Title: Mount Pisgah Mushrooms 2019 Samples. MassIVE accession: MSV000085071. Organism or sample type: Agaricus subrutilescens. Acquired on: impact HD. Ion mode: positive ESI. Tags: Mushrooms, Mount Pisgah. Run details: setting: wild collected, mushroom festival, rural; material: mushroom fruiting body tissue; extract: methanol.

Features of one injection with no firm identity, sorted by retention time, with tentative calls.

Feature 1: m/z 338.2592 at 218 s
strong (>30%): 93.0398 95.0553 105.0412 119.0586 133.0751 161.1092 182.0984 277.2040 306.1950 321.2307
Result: Precursor loses NH3 to 321.2307. By mass alone: 133.0751 C8H9N2+.

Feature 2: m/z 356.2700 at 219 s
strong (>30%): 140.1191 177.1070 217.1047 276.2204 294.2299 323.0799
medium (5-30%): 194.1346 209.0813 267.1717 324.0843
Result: Unknown.

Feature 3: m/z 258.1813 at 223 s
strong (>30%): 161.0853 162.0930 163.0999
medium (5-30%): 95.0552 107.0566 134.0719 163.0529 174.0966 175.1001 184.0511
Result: Not annotated.

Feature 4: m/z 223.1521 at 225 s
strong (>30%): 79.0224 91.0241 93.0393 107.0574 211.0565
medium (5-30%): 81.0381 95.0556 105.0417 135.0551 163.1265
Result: No annotation.

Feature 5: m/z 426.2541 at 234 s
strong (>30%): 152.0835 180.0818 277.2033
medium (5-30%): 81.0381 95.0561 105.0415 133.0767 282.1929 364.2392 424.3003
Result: Unknown.

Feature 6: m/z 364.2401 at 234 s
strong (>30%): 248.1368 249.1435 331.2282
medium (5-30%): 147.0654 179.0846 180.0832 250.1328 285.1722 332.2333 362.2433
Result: Unassigned.

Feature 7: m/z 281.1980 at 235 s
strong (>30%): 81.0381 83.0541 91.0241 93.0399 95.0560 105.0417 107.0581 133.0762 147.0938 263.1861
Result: Precursor loses H2O to 263.1861. By mass alone: 133.0762 C8H9N2+.

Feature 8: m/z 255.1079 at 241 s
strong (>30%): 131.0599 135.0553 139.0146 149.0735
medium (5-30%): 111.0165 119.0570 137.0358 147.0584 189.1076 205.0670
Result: No annotation.

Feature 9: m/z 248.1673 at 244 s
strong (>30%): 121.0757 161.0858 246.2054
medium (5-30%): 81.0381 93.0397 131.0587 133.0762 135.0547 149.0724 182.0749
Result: Unassigned.

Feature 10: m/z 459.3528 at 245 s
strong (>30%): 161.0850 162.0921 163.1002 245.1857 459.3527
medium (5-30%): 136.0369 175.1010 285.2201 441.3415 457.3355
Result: Precursor loses H2O to 441.3415.

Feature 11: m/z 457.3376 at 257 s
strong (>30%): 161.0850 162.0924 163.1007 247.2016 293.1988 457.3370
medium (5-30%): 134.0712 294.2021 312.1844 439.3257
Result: Precursor loses H2O to 439.3257. By mass alone: 134.0712 C7H8N3+.

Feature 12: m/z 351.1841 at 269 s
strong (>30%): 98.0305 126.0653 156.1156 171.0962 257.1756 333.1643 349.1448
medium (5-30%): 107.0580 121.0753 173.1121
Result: By mass alone: 126.0653 C5H8N3O+, 121.0753 C7H9N2+.

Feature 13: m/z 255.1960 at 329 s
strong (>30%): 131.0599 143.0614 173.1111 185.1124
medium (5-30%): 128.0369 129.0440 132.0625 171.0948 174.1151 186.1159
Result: No confident match or formula.

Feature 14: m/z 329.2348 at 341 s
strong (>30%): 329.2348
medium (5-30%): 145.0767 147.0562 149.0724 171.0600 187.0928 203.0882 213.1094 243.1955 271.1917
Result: Not annotated.

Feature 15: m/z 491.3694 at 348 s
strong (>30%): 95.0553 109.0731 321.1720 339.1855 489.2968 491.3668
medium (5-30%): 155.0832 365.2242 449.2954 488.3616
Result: No confident match or formula.

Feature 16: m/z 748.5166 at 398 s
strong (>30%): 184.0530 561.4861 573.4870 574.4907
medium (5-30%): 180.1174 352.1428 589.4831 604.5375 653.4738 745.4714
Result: Not annotated.

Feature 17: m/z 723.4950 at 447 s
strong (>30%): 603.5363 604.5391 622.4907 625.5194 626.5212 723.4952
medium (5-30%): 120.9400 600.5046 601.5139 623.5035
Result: Ion C39H73NaO8P+, likely [M+Na]+ of C39H73O8P; structure open. Class: Glycerophospholipids.
Peak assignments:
m/z 723.4952 C39H73NaO8P+ precursor
m/z 625.5194 C39H70NaO4+ loss of H3PO4
m/z 601.5139 C37H70NaO4+
